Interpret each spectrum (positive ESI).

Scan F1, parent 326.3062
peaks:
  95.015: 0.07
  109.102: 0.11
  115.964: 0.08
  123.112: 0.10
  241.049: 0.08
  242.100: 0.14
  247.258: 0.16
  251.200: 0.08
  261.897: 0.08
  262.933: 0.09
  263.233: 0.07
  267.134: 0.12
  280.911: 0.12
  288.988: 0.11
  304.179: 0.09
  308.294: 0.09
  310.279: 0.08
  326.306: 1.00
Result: The ion is C20H40NO2+. Retention time: 534 s.

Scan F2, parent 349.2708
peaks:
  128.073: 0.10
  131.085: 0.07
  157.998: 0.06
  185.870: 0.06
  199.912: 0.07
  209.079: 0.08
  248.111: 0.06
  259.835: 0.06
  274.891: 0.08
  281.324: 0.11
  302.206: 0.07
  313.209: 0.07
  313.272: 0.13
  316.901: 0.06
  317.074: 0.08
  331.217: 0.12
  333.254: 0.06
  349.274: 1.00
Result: The ion is C20H38NaO3+. Another ion of the same compound would help confirm this. Retention time: 559 s.

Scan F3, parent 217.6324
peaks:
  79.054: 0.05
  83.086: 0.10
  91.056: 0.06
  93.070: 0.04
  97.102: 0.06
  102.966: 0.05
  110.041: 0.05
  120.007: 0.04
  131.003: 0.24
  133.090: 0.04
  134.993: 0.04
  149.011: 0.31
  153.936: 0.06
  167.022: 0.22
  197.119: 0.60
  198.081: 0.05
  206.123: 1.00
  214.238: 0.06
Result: Formula: undetermined. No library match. Retention time: 532 s.

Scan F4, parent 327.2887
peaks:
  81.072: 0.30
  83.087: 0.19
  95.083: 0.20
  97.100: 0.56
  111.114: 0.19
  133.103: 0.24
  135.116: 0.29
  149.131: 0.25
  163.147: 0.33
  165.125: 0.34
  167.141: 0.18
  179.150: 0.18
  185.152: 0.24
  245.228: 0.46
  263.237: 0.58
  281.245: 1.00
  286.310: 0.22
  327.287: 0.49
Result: Low-mass fragments fit 97.100 C7H13+. Formula: undetermined. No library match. Retention time: 558 s.

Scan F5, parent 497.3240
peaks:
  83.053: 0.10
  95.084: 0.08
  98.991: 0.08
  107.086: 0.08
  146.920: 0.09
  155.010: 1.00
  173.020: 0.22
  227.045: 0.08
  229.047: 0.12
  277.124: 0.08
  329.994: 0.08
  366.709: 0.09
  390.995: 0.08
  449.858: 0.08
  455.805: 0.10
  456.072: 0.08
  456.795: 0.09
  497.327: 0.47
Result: A weak lead: LPG O-18:1, C24H49O8P, [M+H]+. Retention time: 547 s.
Fragment ions: 95.084 C7H11+; 107.086 C8H11+; 155.010 C3H8O5P+; 173.020 C3H10O6P+; 229.047 C6H14O7P+; 497.327 C24H50O8P+ precursor

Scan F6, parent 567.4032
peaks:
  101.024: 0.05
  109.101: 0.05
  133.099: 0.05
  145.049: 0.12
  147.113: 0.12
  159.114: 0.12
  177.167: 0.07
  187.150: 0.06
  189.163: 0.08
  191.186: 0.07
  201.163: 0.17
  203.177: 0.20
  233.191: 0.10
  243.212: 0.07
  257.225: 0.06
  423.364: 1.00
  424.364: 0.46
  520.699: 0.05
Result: Best ion formula, uncertain: C36H55O5+. Retention time: 541 s.
Structure candidates for C36H56O6 [M+H-H2O]+, most likely first: CC1=C(O)C(=O)CC(OC2CC(C)(C)CC3C4=CCC5C6(C)CCC(O)C(C)(CO)C6CCC5(C)C4(C)CCC23C)O1 0.14; other 0.86
Fragment ions: 101.024 C4H5O3+; 109.101 C8H13+; 145.049 C6H9O4+; 187.150 C14H19+; 189.163 C14H21+; 201.163 C15H21+; 233.191 C16H25O+; 243.212 C18H27+; 257.225 C19H29+; 423.364 C30H47O+

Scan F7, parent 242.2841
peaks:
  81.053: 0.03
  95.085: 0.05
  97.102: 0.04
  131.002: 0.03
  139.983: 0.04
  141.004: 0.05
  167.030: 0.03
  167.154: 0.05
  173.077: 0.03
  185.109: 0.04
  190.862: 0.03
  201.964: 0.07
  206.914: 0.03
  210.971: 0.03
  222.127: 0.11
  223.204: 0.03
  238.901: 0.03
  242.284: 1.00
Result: Best ion formula, uncertain: C16H36N+. Retention time: 541 s.

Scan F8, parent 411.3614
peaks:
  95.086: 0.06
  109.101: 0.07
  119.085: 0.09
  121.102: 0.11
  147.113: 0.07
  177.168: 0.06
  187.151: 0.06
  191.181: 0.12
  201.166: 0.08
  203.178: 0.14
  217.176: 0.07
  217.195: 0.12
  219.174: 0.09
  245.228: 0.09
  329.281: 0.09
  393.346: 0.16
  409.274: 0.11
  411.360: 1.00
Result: Best ion formula, uncertain: C29H47O+. Retention time: 567 s.

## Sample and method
Organism or sample type: Mus musculus
Acquired on: maXis
Preparation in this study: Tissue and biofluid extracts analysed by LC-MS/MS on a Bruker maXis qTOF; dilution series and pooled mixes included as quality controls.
Material: feces
Title: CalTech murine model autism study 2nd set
